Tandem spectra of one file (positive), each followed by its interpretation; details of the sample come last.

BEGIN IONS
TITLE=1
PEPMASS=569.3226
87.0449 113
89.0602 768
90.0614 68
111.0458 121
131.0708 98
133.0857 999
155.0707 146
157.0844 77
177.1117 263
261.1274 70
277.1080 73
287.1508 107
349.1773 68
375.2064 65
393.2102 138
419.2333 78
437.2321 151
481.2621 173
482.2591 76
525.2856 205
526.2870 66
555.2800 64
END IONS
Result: Fragments with one fitting formula: 155.0707 C8H11O3+, 89.0602 C4H9O2+, 87.0449 C4H7O2+. Often a marker: 89.0602 (polyethylene glycol unit); isomers are possible. Elutes at 257 s.

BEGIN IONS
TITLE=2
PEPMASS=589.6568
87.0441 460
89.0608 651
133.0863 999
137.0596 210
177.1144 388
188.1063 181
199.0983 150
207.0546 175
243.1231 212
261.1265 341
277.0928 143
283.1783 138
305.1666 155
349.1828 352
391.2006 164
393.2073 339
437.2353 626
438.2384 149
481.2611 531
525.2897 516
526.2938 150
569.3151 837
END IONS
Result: Fragments with one fitting formula: 133.0863 C6H13O3+, 87.0441 C4H7O2+. Often a marker: 133.0863 (polyethylene glycol unit); isomers are possible. Elutes at 258 s.

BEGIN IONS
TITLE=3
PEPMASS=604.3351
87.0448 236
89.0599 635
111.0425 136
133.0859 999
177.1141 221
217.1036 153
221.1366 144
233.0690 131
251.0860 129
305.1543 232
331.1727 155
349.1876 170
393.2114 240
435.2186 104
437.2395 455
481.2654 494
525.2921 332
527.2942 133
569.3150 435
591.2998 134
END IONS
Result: Fragments with one fitting formula: 89.0599 C4H9O2+, 87.0448 C4H7O2+. Often a marker: 89.0599 (polyethylene glycol unit); isomers are possible. Elutes at 259 s.

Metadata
Organism or sample type: Acinonyx jubatus
Acquired on: maXis
Sample: material: denamarin
Study: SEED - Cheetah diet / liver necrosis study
